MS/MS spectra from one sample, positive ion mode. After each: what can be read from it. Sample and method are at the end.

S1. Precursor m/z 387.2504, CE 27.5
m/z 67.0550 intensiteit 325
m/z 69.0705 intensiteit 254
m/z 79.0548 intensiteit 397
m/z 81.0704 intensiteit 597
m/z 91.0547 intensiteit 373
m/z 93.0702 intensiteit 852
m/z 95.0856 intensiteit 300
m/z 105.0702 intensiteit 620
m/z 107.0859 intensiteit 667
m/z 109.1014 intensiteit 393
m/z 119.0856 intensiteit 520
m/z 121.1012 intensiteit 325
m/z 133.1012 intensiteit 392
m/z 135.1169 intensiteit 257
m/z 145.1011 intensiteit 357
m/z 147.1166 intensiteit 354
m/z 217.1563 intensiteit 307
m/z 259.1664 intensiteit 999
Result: Low-mass fragments fit 147.1166 C11H15+, 145.1011 C11H13+, 135.1169 C10H15+, 133.1012 C10H13+, 121.1012 C9H13+, 119.0856 C9H11+, 109.1014 C8H13+, 107.0859 C8H11+, 105.0702 C8H9+, 95.0856 C7H11+, 93.0702 C7H9+, 91.0547 C7H7+, 81.0704 C6H9+, 79.0548 C6H7+, 69.0705 C5H9+. Candidate ion formulas, none certain: C22H36NaO4+, score 0.20. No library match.

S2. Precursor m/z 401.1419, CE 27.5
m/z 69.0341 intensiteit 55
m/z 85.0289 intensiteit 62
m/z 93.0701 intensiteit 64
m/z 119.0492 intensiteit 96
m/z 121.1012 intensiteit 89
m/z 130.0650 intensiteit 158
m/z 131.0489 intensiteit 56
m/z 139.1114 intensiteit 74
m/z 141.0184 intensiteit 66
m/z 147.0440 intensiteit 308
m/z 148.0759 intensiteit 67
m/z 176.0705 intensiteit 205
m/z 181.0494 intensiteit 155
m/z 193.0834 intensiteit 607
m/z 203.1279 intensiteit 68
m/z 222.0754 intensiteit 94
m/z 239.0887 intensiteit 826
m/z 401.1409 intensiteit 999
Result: Precursor loses C6H10O5 to 239.0887. Low-mass fragments fit 141.0184 C6H5O4+, 131.0489 C9H7O+, 130.0650 C9H8N+, 121.1012 C9H13+, 93.0701 C7H9+, 85.0289 C4H5O2+, 69.0341 C4H5O+. No confident formula. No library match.

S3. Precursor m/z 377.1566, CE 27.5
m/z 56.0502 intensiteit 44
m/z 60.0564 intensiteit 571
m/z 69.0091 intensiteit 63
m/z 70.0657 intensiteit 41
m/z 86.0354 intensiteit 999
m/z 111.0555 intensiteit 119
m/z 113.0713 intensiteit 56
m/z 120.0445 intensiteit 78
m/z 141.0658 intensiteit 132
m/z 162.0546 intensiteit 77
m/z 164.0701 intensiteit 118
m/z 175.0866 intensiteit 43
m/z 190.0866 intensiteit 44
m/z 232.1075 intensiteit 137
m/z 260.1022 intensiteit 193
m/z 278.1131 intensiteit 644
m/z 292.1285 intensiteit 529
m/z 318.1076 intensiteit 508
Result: Low-mass fragments fit 141.0658 C6H9N2O2+, 113.0713 C5H9N2O+, 111.0555 C5H7N2O+. No confident formula. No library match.

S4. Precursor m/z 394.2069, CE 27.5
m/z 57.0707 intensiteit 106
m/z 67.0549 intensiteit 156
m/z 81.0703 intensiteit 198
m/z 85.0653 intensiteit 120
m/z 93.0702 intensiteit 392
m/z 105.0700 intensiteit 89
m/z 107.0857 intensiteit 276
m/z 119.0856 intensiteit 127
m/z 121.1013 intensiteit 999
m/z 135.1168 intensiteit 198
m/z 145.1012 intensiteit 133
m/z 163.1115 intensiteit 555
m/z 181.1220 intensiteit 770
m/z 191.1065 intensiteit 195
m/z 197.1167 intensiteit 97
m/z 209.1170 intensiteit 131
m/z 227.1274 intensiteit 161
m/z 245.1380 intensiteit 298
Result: Tentative composition C17H32NO9+.
Peaks:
- 57.0707 C4H9+
- 67.0549 C5H7+
- 81.0703 C6H9+
- 85.0653 C5H9O+
- 93.0702 C7H9+
- 105.0700 C8H9+
- 107.0857 C8H11+
- 119.0856 C9H11+
- 121.1013 C9H13+
- 135.1168 C10H15+
- 145.1012 C11H13+
- 163.1115 C11H15O+
- 181.1220 C11H17O2+
- 191.1065 C12H15O2+
- 197.1167 C11H17O3+
- 209.1170 C12H17O3+
- 227.1274 C12H19O4+
- 245.1380 C12H21O5+

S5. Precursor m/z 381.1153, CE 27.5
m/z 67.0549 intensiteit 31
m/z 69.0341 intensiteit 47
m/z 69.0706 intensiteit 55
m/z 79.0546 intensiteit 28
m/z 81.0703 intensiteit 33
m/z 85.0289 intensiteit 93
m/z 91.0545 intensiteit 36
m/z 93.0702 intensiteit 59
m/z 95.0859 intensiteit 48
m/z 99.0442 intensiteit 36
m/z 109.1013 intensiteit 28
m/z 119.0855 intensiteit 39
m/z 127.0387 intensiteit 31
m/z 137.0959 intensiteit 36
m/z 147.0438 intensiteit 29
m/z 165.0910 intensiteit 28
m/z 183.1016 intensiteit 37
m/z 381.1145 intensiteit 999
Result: Low-mass fragments fit 137.0959 C9H13O+, 127.0387 C6H7O3+, 119.0855 C9H11+, 109.1013 C8H13+, 99.0442 C5H7O2+, 95.0859 C7H11+, 93.0702 C7H9+, 91.0545 C7H7+, 85.0289 C4H5O2+, 81.0703 C6H9+, 79.0546 C6H7+, 69.0341 C4H5O+, 67.0549 C5H7+. No confident formula. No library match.

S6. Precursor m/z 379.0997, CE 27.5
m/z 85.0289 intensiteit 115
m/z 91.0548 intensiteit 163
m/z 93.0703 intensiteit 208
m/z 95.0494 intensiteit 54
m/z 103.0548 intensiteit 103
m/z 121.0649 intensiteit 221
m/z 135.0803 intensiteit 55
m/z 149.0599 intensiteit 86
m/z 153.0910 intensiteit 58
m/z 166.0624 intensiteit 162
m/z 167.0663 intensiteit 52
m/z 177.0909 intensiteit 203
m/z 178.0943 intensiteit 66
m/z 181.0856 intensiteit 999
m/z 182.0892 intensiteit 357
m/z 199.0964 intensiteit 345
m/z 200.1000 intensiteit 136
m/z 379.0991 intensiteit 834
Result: Tentative composition C16H20NaO9+.
Peaks:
- 85.0289 C4H5O2+
- 91.0548 C7H7+
- 93.0703 C7H9+
- 95.0494 C6H7O+
- 103.0548 C8H7+
- 121.0649 C8H9O+
- 135.0803 C9H11O+
- 149.0599 C9H9O2+
- 153.0910 C9H13O2+
- 166.0624 C9H10O3+•
- 177.0909 C11H13O2+
- 181.0856 C10H13O3+
- 199.0964 C10H15O4+
- 379.0991 C16H20NaO9+ precursor

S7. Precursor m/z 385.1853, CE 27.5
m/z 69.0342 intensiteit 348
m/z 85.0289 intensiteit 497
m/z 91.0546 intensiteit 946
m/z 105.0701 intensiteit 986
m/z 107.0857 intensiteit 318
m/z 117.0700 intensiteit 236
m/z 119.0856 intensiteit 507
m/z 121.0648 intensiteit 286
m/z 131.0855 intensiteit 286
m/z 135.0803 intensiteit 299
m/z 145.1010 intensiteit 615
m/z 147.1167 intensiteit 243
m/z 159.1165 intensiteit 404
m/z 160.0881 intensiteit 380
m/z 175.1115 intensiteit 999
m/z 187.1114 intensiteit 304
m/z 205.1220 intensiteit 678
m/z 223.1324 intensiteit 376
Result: Precursor loses C6H10O5 to 223.1324, C6H12O6 to 205.1220. Low-mass fragments fit 159.1165 C12H15+, 147.1167 C11H15+, 145.1010 C11H13+, 135.0803 C9H11O+, 131.0855 C10H11+, 121.0648 C8H9O+, 119.0856 C9H11+, 117.0700 C9H9+, 107.0857 C8H11+, 105.0701 C8H9+, 91.0546 C7H7+, 85.0289 C4H5O2+, 69.0342 C4H5O+. No confident formula. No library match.

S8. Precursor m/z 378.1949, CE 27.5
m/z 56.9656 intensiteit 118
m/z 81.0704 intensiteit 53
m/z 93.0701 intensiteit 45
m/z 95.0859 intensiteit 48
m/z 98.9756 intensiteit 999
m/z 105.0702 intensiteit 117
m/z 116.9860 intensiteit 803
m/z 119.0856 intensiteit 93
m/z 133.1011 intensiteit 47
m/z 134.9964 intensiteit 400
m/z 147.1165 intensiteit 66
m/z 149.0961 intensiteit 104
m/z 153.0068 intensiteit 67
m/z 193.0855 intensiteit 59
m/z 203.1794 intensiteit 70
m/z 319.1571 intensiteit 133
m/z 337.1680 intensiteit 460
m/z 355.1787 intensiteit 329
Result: Low-mass fragments fit 149.0961 C10H13O+, 147.1165 C11H15+, 119.0856 C9H11+, 105.0702 C8H9+, 81.0704 C6H9+. No confident formula. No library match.

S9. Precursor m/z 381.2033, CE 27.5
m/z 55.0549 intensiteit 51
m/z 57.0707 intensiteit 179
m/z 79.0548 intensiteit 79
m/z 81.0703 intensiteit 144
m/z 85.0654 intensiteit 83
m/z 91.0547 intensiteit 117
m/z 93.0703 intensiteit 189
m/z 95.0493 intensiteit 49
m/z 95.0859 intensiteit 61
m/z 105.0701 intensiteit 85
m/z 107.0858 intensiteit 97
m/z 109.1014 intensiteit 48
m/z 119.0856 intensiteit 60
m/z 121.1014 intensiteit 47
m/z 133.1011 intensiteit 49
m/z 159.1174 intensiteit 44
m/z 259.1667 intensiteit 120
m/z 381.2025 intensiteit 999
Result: Tentative composition C22H30NaO4+.
Peaks:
- 55.0549 C4H7+
- 57.0707 C4H9+
- 79.0548 C6H7+
- 81.0703 C6H9+
- 85.0654 C5H9O+
- 91.0547 C7H7+
- 93.0703 C7H9+
- 95.0493 C6H7O+
- 95.0859 C7H11+
- 105.0701 C8H9+
- 107.0858 C8H11+
- 109.1014 C8H13+
- 119.0856 C9H11+
- 121.1014 C9H13+
- 133.1011 C10H13+
- 159.1174 C12H15+
- 259.1667 C15H24NaO2+
- 381.2025 C22H30NaO4+ precursor

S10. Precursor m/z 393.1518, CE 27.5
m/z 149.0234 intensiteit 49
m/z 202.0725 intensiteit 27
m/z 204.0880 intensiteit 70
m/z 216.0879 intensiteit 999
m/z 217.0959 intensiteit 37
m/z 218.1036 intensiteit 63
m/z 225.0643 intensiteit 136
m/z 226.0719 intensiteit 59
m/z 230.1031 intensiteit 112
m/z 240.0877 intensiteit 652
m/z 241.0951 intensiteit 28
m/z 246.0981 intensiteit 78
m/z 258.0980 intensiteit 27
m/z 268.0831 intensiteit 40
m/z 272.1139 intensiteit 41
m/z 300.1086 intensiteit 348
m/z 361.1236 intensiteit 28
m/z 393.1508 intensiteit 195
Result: Tentatively COC(=O)NC(C(=O)OC)C(O)Cc1c(C)nc2n(C)c3nc[nH]c3c(=O)n12 (C16H20N6O6, [M+H]+).
Ranked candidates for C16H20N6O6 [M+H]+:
- 65% COC(=O)NC(C(=O)OC)C(O)Cc1c(C)nc2n(C)c3nc[nH]c3c(=O)n12
- 3% COC(=O)NC(CC(O)c1c(C)nc2n(C)c3nc[nH]c3c(=O)n12)C(=O)OC (in silico)
- 32% something else
Peaks:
- 149.0234 C8H5O3+
- 204.0880 C9H10N5O+
- 268.0831 C13H10N5O2+
- 300.1086 C14H14N5O3+ (loss of C2H7NO3)
- 393.1508 C16H21N6O6+ precursor

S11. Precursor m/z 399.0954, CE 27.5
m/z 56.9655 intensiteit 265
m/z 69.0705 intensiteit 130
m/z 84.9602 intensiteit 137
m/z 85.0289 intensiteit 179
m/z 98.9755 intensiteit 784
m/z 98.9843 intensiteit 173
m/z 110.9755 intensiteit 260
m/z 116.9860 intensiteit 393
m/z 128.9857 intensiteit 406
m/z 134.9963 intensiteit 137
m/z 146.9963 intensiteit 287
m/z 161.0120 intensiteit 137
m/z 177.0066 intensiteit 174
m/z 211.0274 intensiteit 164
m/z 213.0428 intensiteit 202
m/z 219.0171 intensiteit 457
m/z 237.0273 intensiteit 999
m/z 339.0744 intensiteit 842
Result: Reads as calcium adduct ion (CaC17H22NO6Na+).

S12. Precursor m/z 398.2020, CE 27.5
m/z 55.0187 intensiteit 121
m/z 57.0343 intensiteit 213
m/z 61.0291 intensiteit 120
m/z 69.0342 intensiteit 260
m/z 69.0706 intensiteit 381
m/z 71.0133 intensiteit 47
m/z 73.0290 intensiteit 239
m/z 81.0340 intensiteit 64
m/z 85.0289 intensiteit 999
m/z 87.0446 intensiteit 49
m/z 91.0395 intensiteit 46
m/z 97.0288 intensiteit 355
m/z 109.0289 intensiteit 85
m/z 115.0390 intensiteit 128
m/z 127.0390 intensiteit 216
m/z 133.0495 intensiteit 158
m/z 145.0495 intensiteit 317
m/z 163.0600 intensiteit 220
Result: Tentatively C=C(C)CCOC1OC(COC2OCC(O)C(O)C2O)C(O)C(O)C1O or a related isomer (C16H28O10, [M+NH4]+). Class: Fatty Acyls.
Peaks:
- 55.0187 C3H3O+
- 57.0343 C3H5O+
- 61.0291 C2H5O2+
- 69.0342 C4H5O+
- 69.0706 C5H9+
- 71.0133 C3H3O2+
- 73.0290 C3H5O2+
- 81.0340 C5H5O+
- 85.0289 C4H5O2+
- 87.0446 C4H7O2+
- 91.0395 C3H7O3+
- 97.0288 C5H5O2+
- 109.0289 C6H5O2+
- 115.0390 C5H7O3+
- 127.0390 C6H7O3+
- 133.0495 C5H9O4+
- 145.0495 C6H9O4+
- 163.0600 C6H11O5+

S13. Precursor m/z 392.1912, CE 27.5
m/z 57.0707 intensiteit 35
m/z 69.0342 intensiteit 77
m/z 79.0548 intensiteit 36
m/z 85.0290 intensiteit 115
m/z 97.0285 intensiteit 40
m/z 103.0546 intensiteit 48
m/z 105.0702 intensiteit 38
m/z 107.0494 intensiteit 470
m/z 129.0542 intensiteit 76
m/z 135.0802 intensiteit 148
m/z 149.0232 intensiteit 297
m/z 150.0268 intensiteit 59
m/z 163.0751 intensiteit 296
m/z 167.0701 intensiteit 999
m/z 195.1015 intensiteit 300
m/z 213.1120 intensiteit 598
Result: Tentatively Dihydrosyringin, COc1cc(CCCO)cc(OC)c1OC1OC(CO)C(O)C(O)C1O or a related isomer (C17H26O9, [M+NH4]+). Class: Organooxygen compounds.
Ranked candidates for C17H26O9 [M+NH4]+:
- 59% Dihydrosyringin, COc1cc(CCCO)cc(OC)c1OC1OC(CO)C(O)C(O)C1O
- 41% something else
Peaks:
- 69.0342 C4H5O+
- 85.0290 C4H5O2+
- 97.0285 C5H5O2+
- 103.0546 C8H7+
- 107.0494 C7H7O+
- 129.0542 C6H9O3+
- 135.0802 C9H11O+
- 149.0232 C8H5O3+
- 163.0751 C10H11O2+
- 167.0701 C9H11O3+
- 195.1015 C11H15O3+
- 213.1120 C11H17O4+

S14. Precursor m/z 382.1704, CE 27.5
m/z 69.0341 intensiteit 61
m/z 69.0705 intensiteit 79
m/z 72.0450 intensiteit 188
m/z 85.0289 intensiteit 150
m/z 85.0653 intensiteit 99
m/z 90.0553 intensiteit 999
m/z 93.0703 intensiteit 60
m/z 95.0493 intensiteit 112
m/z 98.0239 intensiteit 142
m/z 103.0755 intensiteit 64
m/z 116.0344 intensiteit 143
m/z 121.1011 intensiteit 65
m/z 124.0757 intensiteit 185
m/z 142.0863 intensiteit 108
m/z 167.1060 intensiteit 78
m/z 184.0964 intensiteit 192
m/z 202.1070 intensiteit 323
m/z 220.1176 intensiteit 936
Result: Tentatively CC(C)(COC1OC(CO)C(O)C(O)C1O)C(O)C(=O)NCCC(=O)O or a related isomer (C15H27NO10, [M+H]+). Class: Fatty Acyls.
Ranked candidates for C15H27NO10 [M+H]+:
- 22% CC(C)(COC1OC(CO)C(O)C(O)C1O)C(O)C(=O)NCCC(=O)O
- 78% something else
Peaks:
- 69.0341 C4H5O+
- 69.0705 C5H9+
- 72.0450 C3H6NO+
- 85.0289 C4H5O2+
- 85.0653 C5H9O+
- 90.0553 C3H8NO2+
- 93.0703 C7H9+
- 95.0493 C6H7O+
- 98.0239 C4H4NO2+
- 103.0755 C5H11O2+
- 116.0344 C4H6NO3+
- 121.1011 C9H13+
- 124.0757 C7H10NO+
- 142.0863 C7H12NO2+
- 167.1060 C10H15O2+
- 184.0964 C9H14NO3+
- 202.1070 C9H16NO4+
- 220.1176 C9H18NO5+

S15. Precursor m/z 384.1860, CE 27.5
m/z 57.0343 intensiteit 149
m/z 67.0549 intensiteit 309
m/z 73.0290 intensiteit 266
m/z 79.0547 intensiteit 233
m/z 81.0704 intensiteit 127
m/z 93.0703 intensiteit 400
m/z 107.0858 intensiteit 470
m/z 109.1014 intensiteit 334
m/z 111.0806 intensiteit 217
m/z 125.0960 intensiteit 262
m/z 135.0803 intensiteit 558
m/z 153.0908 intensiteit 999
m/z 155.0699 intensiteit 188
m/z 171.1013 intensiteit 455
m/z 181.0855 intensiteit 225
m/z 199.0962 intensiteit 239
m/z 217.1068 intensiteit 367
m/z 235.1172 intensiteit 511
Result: Tentative composition C15H30NO10+.
Peaks:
- 57.0343 C3H5O+
- 67.0549 C5H7+
- 73.0290 C3H5O2+
- 79.0547 C6H7+
- 81.0704 C6H9+
- 93.0703 C7H9+
- 107.0858 C8H11+
- 109.1014 C8H13+
- 111.0806 C7H11O+
- 125.0960 C8H13O+
- 135.0803 C9H11O+
- 153.0908 C9H13O2+
- 155.0699 C8H11O3+
- 171.1013 C9H15O3+
- 181.0855 C10H13O3+
- 199.0962 C10H15O4+
- 217.1068 C10H17O5+
- 235.1172 C10H19O6+

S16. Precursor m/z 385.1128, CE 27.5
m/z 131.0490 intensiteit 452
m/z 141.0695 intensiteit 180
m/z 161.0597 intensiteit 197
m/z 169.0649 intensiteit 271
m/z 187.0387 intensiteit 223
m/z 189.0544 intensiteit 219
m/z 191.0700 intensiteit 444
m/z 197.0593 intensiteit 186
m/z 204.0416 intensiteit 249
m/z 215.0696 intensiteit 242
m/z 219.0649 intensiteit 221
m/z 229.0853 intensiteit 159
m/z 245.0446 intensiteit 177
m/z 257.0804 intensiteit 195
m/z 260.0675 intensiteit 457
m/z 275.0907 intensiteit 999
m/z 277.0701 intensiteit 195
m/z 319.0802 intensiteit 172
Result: Tentative composition C17H21O10+.
Peaks:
- 131.0490 C9H7O+
- 141.0695 C11H9+
- 161.0597 C10H9O2+
- 169.0649 C12H9O+
- 187.0387 C11H7O3+
- 189.0544 C11H9O3+
- 191.0700 C11H11O3+
- 197.0593 C13H9O2+
- 204.0416 C11H8O4+•
- 215.0696 C13H11O3+
- 219.0649 C12H11O4+
- 229.0853 C14H13O3+
- 257.0804 C15H13O4+
- 260.0675 C14H12O5+•
- 277.0701 C14H13O6+

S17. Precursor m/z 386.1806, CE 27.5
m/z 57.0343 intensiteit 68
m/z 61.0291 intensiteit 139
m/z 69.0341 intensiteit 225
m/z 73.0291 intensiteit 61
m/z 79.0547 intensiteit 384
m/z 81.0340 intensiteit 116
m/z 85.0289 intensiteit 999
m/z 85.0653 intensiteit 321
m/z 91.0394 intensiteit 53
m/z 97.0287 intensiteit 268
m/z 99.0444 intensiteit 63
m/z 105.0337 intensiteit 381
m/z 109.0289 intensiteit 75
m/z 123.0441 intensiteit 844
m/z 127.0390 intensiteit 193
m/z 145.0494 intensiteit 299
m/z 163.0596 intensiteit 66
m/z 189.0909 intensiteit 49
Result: Tentatively CC(=CCOC(=O)c1ccccc1)COC1OC(CO)C(O)C(O)C1O or a related isomer (C18H24O8, [M+NH4]+). Class: Fatty Acyls.
Peaks:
- 57.0343 C3H5O+
- 61.0291 C2H5O2+
- 69.0341 C4H5O+
- 73.0291 C3H5O2+
- 79.0547 C6H7+
- 81.0340 C5H5O+
- 85.0289 C4H5O2+
- 85.0653 C5H9O+
- 91.0394 C3H7O3+
- 97.0287 C5H5O2+
- 99.0444 C5H7O2+
- 105.0337 C7H5O+
- 109.0289 C6H5O2+
- 123.0441 C7H7O2+
- 127.0390 C6H7O3+
- 145.0494 C6H9O4+
- 163.0596 C6H11O5+
- 189.0909 C12H13O2+

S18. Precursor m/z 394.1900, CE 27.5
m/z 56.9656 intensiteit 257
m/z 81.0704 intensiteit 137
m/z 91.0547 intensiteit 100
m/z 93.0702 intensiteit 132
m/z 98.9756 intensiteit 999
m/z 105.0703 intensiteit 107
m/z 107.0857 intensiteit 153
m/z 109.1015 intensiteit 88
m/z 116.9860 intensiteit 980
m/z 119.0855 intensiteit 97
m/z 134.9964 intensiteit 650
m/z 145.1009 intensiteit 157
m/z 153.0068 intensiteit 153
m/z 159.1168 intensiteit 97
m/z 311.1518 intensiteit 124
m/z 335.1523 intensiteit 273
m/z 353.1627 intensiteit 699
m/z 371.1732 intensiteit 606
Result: Reads as calcium adduct ion (CaC16H35N2O4Cl+).

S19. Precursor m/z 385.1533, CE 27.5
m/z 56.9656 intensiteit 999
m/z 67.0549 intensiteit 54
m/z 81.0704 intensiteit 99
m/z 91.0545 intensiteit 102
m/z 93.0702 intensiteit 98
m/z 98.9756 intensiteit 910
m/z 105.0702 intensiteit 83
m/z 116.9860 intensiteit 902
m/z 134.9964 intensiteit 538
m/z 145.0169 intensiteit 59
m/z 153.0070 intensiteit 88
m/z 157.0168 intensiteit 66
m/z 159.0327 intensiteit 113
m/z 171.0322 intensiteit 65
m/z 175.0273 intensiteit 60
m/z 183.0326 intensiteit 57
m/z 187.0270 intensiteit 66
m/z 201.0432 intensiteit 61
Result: Low-mass fragments fit 105.0702 C8H9+, 93.0702 C7H9+, 91.0545 C7H7+, 81.0704 C6H9+, 67.0549 C5H7+. No confident formula. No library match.

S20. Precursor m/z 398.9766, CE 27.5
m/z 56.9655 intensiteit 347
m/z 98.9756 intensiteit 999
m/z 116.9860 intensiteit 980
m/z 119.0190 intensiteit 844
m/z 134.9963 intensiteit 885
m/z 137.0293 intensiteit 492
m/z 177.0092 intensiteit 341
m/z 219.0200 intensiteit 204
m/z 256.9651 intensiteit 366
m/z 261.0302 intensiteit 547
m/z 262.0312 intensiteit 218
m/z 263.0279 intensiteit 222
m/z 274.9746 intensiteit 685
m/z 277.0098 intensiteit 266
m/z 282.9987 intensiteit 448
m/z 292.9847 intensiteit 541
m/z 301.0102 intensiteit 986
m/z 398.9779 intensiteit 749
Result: No confident formula. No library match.

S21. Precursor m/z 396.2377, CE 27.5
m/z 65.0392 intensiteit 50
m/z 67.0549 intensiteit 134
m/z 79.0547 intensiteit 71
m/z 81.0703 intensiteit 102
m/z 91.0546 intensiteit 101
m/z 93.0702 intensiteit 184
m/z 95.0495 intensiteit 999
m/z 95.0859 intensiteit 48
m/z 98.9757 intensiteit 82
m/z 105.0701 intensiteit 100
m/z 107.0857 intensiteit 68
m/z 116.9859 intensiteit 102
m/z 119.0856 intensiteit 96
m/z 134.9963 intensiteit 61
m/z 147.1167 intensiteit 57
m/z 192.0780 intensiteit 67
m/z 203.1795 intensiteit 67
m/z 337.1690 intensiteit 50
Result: Likely formula C21H30O6 ([M+NH4]+, ion C21H34NO6+).
Peaks:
- 65.0392 C5H5+
- 67.0549 C5H7+
- 79.0547 C6H7+
- 81.0703 C6H9+
- 91.0546 C7H7+
- 93.0702 C7H9+
- 95.0495 C6H7O+
- 95.0859 C7H11+
- 105.0701 C8H9+
- 107.0857 C8H11+
- 119.0856 C9H11+
- 147.1167 C11H15+
- 203.1795 C15H23+

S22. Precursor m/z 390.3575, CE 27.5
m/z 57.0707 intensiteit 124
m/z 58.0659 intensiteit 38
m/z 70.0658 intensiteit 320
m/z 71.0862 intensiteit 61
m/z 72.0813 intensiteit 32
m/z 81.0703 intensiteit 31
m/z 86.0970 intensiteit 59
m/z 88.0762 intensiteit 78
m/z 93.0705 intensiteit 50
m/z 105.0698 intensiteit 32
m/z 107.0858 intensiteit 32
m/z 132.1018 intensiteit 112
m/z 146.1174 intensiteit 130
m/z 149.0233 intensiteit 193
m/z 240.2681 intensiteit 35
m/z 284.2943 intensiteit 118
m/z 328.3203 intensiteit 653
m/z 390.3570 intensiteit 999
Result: Composition C22H48NO4+; not identified further. Class: Organonitrogen compounds.
Peaks:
- 57.0707 C4H9+
- 58.0659 C3H8N+
- 70.0658 C4H8N+
- 71.0862 C5H11+
- 72.0813 C4H10N+
- 81.0703 C6H9+
- 86.0970 C5H12N+
- 88.0762 C4H10NO+
- 93.0705 C7H9+
- 105.0698 C8H9+
- 107.0858 C8H11+
- 132.1018 C6H14NO2+
- 146.1174 C7H16NO2+
- 240.2681 C16H34N+
- 284.2943 C18H38NO+
- 390.3570 C22H48NO4+ precursor

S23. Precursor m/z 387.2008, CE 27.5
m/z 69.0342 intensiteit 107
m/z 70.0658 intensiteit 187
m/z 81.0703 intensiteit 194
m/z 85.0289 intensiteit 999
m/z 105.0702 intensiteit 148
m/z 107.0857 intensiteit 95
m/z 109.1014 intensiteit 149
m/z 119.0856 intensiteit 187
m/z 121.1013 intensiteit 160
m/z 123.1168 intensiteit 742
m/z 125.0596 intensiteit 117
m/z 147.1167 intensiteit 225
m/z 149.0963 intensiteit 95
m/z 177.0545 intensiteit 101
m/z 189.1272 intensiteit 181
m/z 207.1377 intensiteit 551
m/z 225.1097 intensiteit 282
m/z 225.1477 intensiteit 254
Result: Precursor loses C6H10O5 to 225.1477, C6H12O6 to 207.1377. Low-mass fragments fit 149.0963 C10H13O+, 147.1167 C11H15+, 125.0596 C7H9O2+, 123.1168 C9H15+, 121.1013 C9H13+, 119.0856 C9H11+, 109.1014 C8H13+, 107.0857 C8H11+, 105.0702 C8H9+, 85.0289 C4H5O2+, 81.0703 C6H9+, 70.0658 C4H8N+. No confident formula. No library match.

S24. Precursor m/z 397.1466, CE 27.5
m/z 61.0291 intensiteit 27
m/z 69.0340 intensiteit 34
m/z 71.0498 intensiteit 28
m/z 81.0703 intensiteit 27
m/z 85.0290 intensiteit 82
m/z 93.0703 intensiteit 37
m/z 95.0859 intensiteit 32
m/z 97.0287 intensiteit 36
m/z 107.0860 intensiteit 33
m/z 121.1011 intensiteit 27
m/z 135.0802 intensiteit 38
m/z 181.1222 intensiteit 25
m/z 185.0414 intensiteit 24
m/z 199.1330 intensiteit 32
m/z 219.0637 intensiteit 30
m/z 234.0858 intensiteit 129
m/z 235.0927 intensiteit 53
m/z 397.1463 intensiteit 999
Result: Low-mass fragments fit 135.0802 C9H11O+, 121.1011 C9H13+, 107.0860 C8H11+, 97.0287 C5H5O2+, 95.0859 C7H11+, 93.0703 C7H9+, 85.0290 C4H5O2+, 81.0703 C6H9+, 71.0498 C4H7O+, 69.0340 C4H5O+. No confident formula. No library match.

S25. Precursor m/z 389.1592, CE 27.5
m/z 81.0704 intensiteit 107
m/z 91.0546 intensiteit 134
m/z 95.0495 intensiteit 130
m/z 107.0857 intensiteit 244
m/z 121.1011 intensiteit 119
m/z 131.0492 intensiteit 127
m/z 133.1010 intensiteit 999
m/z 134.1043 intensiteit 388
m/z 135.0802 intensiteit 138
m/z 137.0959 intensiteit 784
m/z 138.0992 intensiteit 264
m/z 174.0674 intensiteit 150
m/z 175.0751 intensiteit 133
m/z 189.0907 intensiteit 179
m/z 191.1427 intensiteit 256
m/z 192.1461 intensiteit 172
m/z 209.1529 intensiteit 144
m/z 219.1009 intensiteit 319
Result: Tentative composition C21H25O7+.
Ranked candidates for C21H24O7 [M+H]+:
- 14% Medioresil, COc1cc(C2OCC3C(c4cc(OC)c(O)c(OC)c4)OCC23)ccc1O
- 86% something else
Peaks:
- 81.0704 C6H9+
- 91.0546 C7H7+
- 95.0495 C6H7O+
- 107.0857 C8H11+
- 121.1011 C9H13+
- 131.0492 C9H7O+
- 133.1010 C10H13+
- 135.0802 C9H11O+
- 137.0959 C9H13O+
- 174.0674 C11H10O2+•
- 175.0751 C11H11O2+
- 189.0907 C12H13O2+
- 191.1427 C13H19O+

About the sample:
Study organism: Illicium henryi
Acquired on: Q Exactive
Project: Reference metabolome of Illicium henryi, several tissues, redundant spectra removed
